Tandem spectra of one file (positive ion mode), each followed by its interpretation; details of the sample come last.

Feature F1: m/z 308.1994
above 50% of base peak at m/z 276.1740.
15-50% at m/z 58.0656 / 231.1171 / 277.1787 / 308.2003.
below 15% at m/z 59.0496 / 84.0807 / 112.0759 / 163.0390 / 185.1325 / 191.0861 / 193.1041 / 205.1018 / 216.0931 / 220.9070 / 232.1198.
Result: C21H26NO+; most likely C21H25NO as [M+H]+. No structure assigned. Confidence 0.70. Retention 3.4 min.
Possible structures for C21H25NO [M+H]+ (probability): COC1(CCCN(C)C)c2ccccc2C=Cc2ccccc21 (in silico): 14% | not listed: 86%
Peak assignments: 58.0656: C3H8N+ | 59.0496: C3H7O+ | 84.0807: C5H10N+ | 112.0759: C6H10NO+ | 191.0861: C15H11+ | 205.1018: C16H13+ | 231.1171: C18H15+ | 276.1740: C20H22N+ | 308.2003: C21H26NO+ precursor

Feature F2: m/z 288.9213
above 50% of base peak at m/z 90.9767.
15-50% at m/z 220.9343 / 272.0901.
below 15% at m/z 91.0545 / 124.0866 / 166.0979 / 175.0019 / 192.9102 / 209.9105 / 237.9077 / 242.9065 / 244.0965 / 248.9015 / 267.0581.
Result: Likely inorganic or metal-containing ion. Confidence 0.80. Retention 3.5 min.

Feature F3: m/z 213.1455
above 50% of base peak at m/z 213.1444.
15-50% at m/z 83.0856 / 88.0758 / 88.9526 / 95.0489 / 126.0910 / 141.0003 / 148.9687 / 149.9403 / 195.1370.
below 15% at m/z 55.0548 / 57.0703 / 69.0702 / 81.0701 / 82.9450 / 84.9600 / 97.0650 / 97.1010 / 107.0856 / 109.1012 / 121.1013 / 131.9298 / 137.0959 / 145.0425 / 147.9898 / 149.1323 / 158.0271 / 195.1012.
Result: Composition C10H22NaO3+; not identified further. This ion alone may not settle the call. Retention 3.5 min.

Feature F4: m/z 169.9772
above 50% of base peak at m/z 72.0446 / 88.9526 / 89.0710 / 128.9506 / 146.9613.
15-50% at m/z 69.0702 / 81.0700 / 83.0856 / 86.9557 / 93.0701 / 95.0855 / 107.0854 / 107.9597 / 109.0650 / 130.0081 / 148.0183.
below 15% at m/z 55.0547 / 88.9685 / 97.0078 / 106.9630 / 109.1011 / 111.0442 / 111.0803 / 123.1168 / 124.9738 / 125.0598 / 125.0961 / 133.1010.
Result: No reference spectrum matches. No formula scored well. Retention 3.5 min.

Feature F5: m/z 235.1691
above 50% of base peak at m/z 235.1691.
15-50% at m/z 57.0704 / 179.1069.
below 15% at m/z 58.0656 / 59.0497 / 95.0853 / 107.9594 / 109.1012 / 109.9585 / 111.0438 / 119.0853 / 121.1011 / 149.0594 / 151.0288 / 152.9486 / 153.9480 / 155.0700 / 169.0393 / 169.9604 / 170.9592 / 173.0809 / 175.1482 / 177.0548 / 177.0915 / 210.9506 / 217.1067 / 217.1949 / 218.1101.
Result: C15H23O2+; most likely C15H22O2 as [M+H]+. No structure assigned. Retention 3.4 min.

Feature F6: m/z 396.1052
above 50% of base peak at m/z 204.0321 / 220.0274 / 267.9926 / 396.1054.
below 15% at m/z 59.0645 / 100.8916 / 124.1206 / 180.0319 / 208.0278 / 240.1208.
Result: Best ion formula, uncertain: C19H19NNaO7+. This ion alone may not settle the call. Retention 3.5 min.

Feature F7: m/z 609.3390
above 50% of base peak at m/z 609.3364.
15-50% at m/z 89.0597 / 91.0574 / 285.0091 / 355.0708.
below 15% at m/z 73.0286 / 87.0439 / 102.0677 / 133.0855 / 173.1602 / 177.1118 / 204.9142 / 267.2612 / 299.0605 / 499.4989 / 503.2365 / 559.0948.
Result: Likely siloxane background ion. A better scan would help confirm this. Confidence 0.93. Retention 3.4 min.

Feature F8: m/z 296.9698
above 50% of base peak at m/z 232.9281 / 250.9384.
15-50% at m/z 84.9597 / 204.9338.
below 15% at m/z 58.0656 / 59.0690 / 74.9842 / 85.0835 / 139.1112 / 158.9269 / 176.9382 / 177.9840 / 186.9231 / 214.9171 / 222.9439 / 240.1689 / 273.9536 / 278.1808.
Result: Likely inorganic or metal-containing ion. Confidence 0.80. Retention 3.4 min.

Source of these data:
Acquired on: Q Exactive
Study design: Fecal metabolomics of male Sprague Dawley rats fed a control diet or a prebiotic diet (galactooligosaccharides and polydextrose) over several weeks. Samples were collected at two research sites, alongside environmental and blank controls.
Run type: standard
Material: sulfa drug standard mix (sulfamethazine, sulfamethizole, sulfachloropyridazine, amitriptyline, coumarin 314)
Title: ONR RatStudy
MassIVE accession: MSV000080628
